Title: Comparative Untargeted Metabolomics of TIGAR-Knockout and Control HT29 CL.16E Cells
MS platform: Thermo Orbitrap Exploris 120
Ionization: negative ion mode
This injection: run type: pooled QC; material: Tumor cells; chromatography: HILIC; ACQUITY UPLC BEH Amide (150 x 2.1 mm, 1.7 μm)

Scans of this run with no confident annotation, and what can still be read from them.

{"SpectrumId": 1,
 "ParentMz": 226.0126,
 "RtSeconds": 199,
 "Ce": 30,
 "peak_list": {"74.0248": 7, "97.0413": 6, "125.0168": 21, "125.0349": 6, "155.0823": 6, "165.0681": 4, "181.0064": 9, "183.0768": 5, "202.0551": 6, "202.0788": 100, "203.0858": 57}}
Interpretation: Fragments with one fitting formula: 74.0248 C2H4NO2-. The spectrum may be mixed.

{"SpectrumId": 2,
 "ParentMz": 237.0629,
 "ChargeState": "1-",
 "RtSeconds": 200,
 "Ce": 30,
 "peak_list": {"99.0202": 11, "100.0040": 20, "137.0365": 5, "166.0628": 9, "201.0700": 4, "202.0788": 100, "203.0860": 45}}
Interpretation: Fragments with one fitting formula: 100.0040 C3H2NO3-, 99.0202 C3H3N2O2-.

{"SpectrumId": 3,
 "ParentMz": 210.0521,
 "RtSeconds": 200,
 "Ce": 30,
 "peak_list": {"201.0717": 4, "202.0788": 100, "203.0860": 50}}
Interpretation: Tentative composition C8H8N3O4-. Some main peaks are unassigned, so the spectrum may be mixed.

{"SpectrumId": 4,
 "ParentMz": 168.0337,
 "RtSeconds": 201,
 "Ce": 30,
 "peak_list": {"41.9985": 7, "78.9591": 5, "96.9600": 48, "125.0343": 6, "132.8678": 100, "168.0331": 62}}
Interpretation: Tentative composition C4H10NO4S-. The spectrum may be mixed.

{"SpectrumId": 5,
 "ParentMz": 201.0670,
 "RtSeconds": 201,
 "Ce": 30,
 "peak_list": {"72.0091": [5, "C2H2NO2-"], "97.0406": [10, "C4H5N2O-"], "123.0562": 17, "139.1129": 5, "157.0767": [100, "C10H9N2- (loss of CO2)"], "158.0798": 8, "163.8402": 4, "165.8368": 16, "183.0031": 8, "201.0650": [15, "C11H9N2O2- (precursor)"]}}
Interpretation: Tentative composition C11H9N2O2-. The spectrum may be mixed.

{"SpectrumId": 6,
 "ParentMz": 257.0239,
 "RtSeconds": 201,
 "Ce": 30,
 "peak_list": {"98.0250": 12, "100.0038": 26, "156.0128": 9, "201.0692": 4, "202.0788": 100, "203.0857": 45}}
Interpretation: Fragments with one fitting formula: 100.0038 C3H2NO3-, 98.0250 C4H4NO2-. The spectrum may be mixed.

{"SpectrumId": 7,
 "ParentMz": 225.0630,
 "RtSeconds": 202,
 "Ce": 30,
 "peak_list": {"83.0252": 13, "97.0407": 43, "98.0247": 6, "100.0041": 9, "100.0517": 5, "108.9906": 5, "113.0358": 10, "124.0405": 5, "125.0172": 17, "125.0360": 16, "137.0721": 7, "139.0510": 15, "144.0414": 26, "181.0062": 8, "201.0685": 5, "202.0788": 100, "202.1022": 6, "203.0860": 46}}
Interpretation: Fragments with one fitting formula: 139.0510 C6H7N2O2-, 137.0721 C7H9N2O-, 125.0360 C5H5N2O2-, 124.0405 C6H6NO2-, 113.0358 C4H5N2O2-, 100.0517 C3H6N3O-, 100.0041 C3H2NO3-, 98.0247 C4H4NO2-, 97.0407 C4H5N2O-, 83.0252 C3H3N2O-. The spectrum may be mixed.

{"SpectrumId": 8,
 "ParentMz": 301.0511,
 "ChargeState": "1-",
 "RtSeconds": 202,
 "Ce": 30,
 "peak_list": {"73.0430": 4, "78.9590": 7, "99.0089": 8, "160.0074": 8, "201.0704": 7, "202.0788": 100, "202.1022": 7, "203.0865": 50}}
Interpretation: Fragments with one fitting formula: 99.0089 C4H3O3-. Candidate ion formulas, none certain: C11H11ClFN4O3-, score 0.13.
